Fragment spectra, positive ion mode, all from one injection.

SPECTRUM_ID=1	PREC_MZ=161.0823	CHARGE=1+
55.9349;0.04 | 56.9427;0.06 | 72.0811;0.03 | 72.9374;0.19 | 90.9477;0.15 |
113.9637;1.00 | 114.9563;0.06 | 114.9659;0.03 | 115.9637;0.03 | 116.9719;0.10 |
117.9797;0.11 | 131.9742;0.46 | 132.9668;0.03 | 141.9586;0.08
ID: Likely inorganic or metal-containing ion. Confidence 0.80. Retention 2 s.

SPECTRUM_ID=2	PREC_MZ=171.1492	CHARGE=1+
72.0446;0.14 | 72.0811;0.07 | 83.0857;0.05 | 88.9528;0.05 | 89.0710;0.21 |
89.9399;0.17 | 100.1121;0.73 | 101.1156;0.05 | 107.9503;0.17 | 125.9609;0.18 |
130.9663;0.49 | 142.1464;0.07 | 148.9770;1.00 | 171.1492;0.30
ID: Likely formula C9H18N2O ([M+H]+, ion C9H19N2O+). Some main peaks are unassigned, so the spectrum may be mixed. Retention 4 s.

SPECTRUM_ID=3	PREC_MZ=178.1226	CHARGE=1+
55.9349;0.02 | 58.0656;0.21 C3H8N+ | 59.0734;0.02 | 88.9684;0.02 | 91.0542;0.11 C7H7+ (loss of C4H9NO) |
119.0491;0.48 C8H7O+ (loss of C3H9N) | 120.0524;0.04 | 125.9607;0.01 | 128.9507;0.07 | 135.9452;0.03 |
146.9613;0.04 | 153.9557;0.02 | 155.9747;0.03 | 178.1226;1.00 C11H16NO+ (precursor)
ID: Tentatively trimethyl(phenacyl)azanium, C[N+](C)(C)CC(=O)c1ccccc1 or a related isomer (C11H16NO, [M]+). Confidence 0.51. Retention 4 s.
Possible structures for C11H16NO [M]+ (probability): 0.44 trimethyl(phenacyl)azanium, C[N+](C)(C)CC(=O)c1ccccc1 | 0.56 something else

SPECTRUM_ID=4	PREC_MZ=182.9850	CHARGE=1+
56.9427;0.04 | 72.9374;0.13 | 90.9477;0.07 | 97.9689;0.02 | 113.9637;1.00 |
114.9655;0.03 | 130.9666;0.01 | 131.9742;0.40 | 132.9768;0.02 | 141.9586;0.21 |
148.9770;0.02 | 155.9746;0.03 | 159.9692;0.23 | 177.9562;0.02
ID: Likely inorganic or metal-containing ion. Confidence 0.80. Retention 4 s.

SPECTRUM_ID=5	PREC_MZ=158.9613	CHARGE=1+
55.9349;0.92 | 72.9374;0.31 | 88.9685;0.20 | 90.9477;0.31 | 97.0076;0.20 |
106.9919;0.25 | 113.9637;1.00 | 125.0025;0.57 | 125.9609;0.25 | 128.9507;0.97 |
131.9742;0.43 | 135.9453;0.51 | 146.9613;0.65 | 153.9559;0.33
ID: Likely inorganic or metal-containing ion. Confidence 0.80. Retention 5 s.

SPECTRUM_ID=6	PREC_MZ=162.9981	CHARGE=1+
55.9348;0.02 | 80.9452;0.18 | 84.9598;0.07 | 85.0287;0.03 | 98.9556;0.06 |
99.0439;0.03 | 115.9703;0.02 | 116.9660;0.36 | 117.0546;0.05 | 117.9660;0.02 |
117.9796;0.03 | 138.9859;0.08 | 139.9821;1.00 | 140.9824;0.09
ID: Likely inorganic or metal-containing ion. Confidence 0.80. Retention 5 s.

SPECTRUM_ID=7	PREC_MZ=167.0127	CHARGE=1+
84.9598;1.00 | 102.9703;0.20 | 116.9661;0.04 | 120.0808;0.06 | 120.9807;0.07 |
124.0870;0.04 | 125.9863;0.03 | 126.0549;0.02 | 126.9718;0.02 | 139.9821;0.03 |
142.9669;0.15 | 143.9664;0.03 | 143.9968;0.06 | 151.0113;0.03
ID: Reads as calcium adduct ion (CaC5H7N2O2+). Confidence 0.86. Retention 5 s.

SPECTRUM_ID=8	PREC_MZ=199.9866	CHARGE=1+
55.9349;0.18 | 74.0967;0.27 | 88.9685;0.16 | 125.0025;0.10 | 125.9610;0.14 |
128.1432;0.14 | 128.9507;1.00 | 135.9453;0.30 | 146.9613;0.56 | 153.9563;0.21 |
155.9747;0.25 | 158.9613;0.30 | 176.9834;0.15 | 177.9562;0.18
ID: Likely inorganic or metal-containing ion. Confidence 0.80. Retention 5 s.

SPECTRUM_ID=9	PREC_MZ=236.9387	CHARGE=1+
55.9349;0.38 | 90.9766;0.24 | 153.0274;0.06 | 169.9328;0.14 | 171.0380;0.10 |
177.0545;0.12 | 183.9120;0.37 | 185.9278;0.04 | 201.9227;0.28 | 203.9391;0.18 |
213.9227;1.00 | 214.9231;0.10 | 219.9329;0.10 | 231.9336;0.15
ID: Likely inorganic or metal-containing ion. Confidence 0.80. Retention 5 s.

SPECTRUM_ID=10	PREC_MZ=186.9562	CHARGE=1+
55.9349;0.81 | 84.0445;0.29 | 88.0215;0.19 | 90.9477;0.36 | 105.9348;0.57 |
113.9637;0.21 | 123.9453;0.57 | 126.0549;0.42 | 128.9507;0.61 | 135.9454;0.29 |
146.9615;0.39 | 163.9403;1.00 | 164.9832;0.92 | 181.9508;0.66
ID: Likely inorganic or metal-containing ion. Confidence 0.80. Retention 5 s.

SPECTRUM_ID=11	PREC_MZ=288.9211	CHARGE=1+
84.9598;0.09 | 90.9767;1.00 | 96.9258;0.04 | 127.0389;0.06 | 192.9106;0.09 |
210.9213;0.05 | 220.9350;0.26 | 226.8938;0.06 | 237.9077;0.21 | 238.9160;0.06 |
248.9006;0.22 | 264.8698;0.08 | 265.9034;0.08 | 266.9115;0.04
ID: Likely inorganic or metal-containing ion. Confidence 0.80. Retention 6 s.

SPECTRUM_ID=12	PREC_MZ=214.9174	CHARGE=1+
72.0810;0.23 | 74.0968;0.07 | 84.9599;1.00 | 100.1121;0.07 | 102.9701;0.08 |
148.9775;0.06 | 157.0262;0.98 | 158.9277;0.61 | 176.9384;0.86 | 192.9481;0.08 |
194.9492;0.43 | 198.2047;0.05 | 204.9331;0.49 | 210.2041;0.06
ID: Likely inorganic or metal-containing ion. Confidence 0.80. Retention 6 s.

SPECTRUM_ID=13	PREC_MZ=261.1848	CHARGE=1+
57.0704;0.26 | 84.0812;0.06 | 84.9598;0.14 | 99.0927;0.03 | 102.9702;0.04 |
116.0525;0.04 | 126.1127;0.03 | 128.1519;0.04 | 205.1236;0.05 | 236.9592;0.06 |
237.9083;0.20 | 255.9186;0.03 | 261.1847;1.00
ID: Mass differences fit C4H8 to 205.1236. By mass alone: 99.0927 C5H11N2+, 84.0812 C5H10N+, 57.0704 C4H9+. Often a marker: 84.0812 (lysine or pipecolate immonium); isomers are possible. Retention 13 s.

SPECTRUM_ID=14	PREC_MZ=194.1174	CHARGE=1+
58.0656;0.16 C3H8N+ | 84.0443;0.02 C4H6NO+ | 84.0809;0.14 C5H10N+ | 100.0243;0.03 | 107.0489;0.02 C7H7O+ (loss of C4H9NO) |
128.0191;0.03 | 129.0208;0.05 | 130.0166;0.10 | 135.0440;0.48 C8H7O2+ (loss of C3H9N) | 136.0472;0.04 |
145.0287;0.04 | 170.9732;0.04 | 177.0542;0.08 | 194.1175;1.00 C11H16NO2+ (precursor)
ID: Likely formula C11H15NO2 ([M+H]+, ion C11H16NO2+). Confidence 0.82. Retention 13 s.

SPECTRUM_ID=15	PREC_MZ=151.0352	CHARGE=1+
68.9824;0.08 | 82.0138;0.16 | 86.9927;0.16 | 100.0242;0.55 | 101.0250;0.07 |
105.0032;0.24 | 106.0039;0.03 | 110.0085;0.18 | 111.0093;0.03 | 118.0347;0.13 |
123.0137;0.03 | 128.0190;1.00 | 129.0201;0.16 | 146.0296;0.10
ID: Reads as magnesium adduct ion (MgC5H7N2O2+). Confidence 0.79. Retention 14 s.

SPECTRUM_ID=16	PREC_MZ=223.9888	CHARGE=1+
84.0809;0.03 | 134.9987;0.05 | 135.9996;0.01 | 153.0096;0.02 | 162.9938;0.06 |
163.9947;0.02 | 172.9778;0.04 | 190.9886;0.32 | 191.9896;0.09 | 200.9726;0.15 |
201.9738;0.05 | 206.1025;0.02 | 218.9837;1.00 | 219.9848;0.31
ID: Likely metal adduct ion. Confidence 0.58. Retention 14 s.

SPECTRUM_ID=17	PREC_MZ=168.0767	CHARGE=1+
84.0808;0.02 | 84.9598;0.11 | 95.0603;1.00 C5H7N2+ (loss of C2H3NO2) | 96.0634;0.06 | 100.0243;0.08 |
102.9702;0.02 | 105.0032;0.03 | 110.0086;0.06 | 118.0348;0.05 | 124.0869;0.12 C6H10N3+ (loss of CO2) |
128.0191;0.52 | 146.0297;0.15 | 152.0705;0.09 | 168.0767;0.68 C7H10N3O2+ (precursor)
ID: [M+H]+ of C7H9N3O2, probably Spinacine, O=C(O)C1Cc2[nH]cnc2CN1. Likely class: Carboxylic acids and derivatives. Confidence 0.83. Retention 14 s.
Possible structures for C7H9N3O2 [M+H]+ (probability): 0.83 Spinacine, O=C(O)C1Cc2[nH]cnc2CN1 | 0.17 something else

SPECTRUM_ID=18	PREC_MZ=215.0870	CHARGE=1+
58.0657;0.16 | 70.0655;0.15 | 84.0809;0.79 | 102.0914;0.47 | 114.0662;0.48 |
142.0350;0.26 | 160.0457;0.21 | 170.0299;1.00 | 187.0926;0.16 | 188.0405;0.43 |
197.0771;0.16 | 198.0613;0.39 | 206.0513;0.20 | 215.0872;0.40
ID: Mass differences fit NH3 to 198.0613, H2O to 197.0771, CO to 187.0926, C2H7N to 170.0299. By mass alone: 70.0655 C4H8N+, 58.0657 C3H8N+. Retention 15 s.

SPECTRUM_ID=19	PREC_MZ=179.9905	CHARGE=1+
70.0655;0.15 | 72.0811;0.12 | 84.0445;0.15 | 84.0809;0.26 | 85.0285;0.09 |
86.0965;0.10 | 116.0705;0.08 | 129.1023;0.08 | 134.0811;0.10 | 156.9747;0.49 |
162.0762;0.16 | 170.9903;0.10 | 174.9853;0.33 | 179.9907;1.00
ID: Tentative composition C5H3NNaO5+. Possibly formed in the source. Some main peaks are unassigned, so the spectrum may be mixed. Retention 15 s.

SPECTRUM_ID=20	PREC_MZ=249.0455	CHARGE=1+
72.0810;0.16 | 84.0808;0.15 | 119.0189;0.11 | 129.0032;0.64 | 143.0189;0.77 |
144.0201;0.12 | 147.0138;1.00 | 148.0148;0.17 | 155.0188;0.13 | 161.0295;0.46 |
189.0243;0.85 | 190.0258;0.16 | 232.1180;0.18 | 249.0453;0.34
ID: Candidate ion formulas, none certain: C6H9N4O7+ 0.13. Mass differences fit C2H4O2 to 189.0243. Retention 15 s.

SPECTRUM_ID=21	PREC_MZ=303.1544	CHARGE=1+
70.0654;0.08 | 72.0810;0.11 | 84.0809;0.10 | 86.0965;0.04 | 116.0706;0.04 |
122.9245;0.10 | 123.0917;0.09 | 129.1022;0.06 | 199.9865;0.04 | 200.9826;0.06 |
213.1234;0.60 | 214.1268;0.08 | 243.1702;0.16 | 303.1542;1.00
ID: Candidate ion formulas, none certain: C13H23N2O6+ 0.77. Top candidate: [M+H]+ of C13H22N2O6. If C13H23N2O6+: assigned ions: 213.1234 C10H17N2O3+, 129.1022 C6H13N2O+, 123.0917 C7H11N2+, 116.0706 C5H10NO2+, 86.0965 C5H12N+, 84.0809 C5H10N+, 72.0810 C4H10N+, 70.0654 C4H8N+. Mass differences fit C6H12O6 to 123.0917. Retention 16 s.

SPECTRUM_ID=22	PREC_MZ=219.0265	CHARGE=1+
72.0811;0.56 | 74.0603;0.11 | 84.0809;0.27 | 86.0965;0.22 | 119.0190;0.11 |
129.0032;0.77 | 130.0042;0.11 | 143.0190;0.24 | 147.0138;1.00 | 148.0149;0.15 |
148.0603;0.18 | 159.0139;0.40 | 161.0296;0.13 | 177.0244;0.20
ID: By mass alone: 74.0603 C3H8NO+. Retention 16 s.

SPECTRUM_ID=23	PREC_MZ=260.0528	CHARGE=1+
70.0655;0.09 C4H8N+ | 72.0811;0.08 C4H10N+ | 84.0447;0.06 C4H6NO+ | 84.0809;0.47 C5H10N+ | 86.0965;0.46 C5H12N+ |
114.0662;0.16 | 129.1022;0.15 | 130.0498;0.07 C5H8NO3+ | 130.0862;0.15 C6H12NO2+ | 132.1019;0.10 C6H14NO2+ |
147.0765;0.09 | 147.1128;0.13 | 148.0604;0.06 C5H10NO4+ | 260.0528;1.00 C8H15KNO6+ (precursor)
ID: Tentative composition C8H15KNO6+. This ion alone may not settle the call. Confidence 0.62. Retention 17 s.

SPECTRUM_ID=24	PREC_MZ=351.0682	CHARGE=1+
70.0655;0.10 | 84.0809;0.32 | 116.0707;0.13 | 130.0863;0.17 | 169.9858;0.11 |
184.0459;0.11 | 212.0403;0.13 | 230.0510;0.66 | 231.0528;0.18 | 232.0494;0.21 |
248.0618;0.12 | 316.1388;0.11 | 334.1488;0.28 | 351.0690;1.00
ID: By mass alone: 116.0707 C5H10NO2+, 84.0809 C5H10N+, 70.0655 C4H8N+. Often a marker: 84.0809 (lysine or pipecolate immonium), 70.0655 (proline immonium); isomers are possible. Retention 17 s.

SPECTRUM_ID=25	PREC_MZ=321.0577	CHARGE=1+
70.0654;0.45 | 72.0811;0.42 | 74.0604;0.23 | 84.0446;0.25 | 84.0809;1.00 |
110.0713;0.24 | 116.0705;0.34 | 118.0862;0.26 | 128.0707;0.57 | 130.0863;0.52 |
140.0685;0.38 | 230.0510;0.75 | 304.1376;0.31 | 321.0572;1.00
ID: By mass alone: 118.0862 C5H12NO2+, 116.0705 C5H10NO2+, 84.0809 C5H10N+, 84.0446 C4H6NO+, 74.0604 C3H8NO+, 72.0811 C4H10N+, 70.0654 C4H8N+. Often a marker: 84.0809 (lysine or pipecolate immonium), 84.0446 (glutamate or glutamine fragment), 70.0654 (proline immonium); isomers are possible. Retention 17 s.

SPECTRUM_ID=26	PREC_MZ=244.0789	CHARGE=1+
70.0655;0.05 C4H8N+ | 72.0811;0.02 C4H10N+ | 84.0809;0.07 C5H10N+ | 112.0505;0.19 | 116.0706;0.04 C5H10NO2+ |
124.0369;0.02 C4H7NNaO2+ | 129.1022;0.02 | 143.0314;0.02 C4H8NaO4+ | 153.1023;0.03 | 203.0533;0.04 C6H12NaO6+ (loss of C2H3N) |
226.0688;0.16 C8H13NNaO5+ (loss of H2O) | 227.0704;0.02 | 227.1014;0.02 | 244.0791;1.00 C8H15NNaO6+ (precursor)
ID: Tentatively N-acetylglucosamine, CC(=O)NC1C(O)OC(CO)C(O)C1O or a related isomer (C8H15NO6, [M+Na]+). Likely class: Organooxygen compounds. Confidence 0.53. Retention 17 s.
Possible structures for C8H15NO6 [M+Na]+ (probability): 0.35 N-acetylglucosamine, CC(=O)NC1C(O)OC(CO)C(O)C1O | 0.12 N-Acetyl-D-Mannosamine, CC(=O)NC(C=O)C(O)C(O)C(O)CO | 0.53 something else

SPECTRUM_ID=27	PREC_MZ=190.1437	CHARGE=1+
60.0812;0.11 C3H10N+ | 72.0811;0.21 C4H10N+ | 74.0603;0.14 C3H8NO+ | 84.0809;0.19 C5H10N+ | 85.0649;0.11 C5H9O+ |
87.0442;0.09 C4H7O2+ | 120.0655;0.06 C4H10NO3+ (loss of C5H10) | 126.0914;0.13 C7H12NO+ (loss of C2H8O2) | 128.0706;0.13 C6H10NO2+ (loss of C3H10O) | 130.0863;0.18 C6H12NO2+ (loss of C3H8O) |
134.0448;0.06 | 144.1021;0.11 C7H14NO2+ (loss of C2H6O) | 144.1383;0.13 C8H18NO+ (loss of CH2O2) | 190.1437;1.00 C9H20NO3+ (precursor)
ID: Likely formula C9H19NO3 ([M+H]+, ion C9H20NO3+). Confidence 0.89. Retention 18 s.

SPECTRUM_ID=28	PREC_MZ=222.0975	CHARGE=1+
60.0448;0.12 C2H6NO+ | 74.0603;0.16 C3H8NO+ | 84.0445;0.23 C4H6NO+ | 96.0444;0.08 C5H6NO+ | 98.0600;0.10 C5H8NO+ |
126.0549;0.60 C6H8NO2+ (loss of C2H8O4) | 138.0549;1.00 C7H8NO2+ (loss of CH8O4) | 139.0584;0.09 | 144.0655;0.42 C6H10NO3+ (loss of C2H6O3) | 158.0813;0.07 C7H12NO3+ (loss of CH2O2 + H2O) |
168.0655;0.22 C8H10NO3+ (loss of 3 H2O) | 186.0760;0.31 C8H12NO4+ (loss of 2 H2O) | 198.9851;0.09 | 204.0868;0.22 C8H14NO5+ (loss of H2O)
ID: Likely N-acetylglucosamine, CC(=O)NC1C(O)OC(CO)C(O)C1O or a close isomer (C8H15NO6, [M+H]+). Confidence 0.74. Retention 18 s.

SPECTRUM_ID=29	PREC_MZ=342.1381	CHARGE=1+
70.0655;0.50 C4H8N+ | 84.0809;0.64 C5H10N+ | 85.0286;0.39 C4H5O2+ | 97.0285;0.32 C5H5O2+ | 110.0713;0.54 |
127.0391;0.25 C6H7O3+ | 127.0865;0.29 | 130.0864;0.30 C6H12NO2+ | 162.0764;0.28 C6H12NO4+ | 198.9854;0.66 |
253.1546;0.41 | 306.1181;0.43 C12H20NO8+ (loss of 2 H2O) | 324.1291;1.00 C12H22NO9+ (loss of H2O) | 342.1361;0.43 C12H24NO10+ (precursor)
ID: Likely formula C12H23NO10 ([M+H]+, ion C12H24NO10+). This scan alone may not settle the call. Confidence 0.82. Retention 18 s.

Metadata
Organism or sample type: Mus musculus
MS platform: Q Exactive
Preparation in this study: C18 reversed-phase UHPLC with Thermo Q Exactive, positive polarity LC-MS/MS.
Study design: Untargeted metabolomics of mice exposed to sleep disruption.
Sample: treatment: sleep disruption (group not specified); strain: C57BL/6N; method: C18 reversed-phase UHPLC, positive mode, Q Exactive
Data set: ONR MouseStudy
Keywords: Sleep disruption
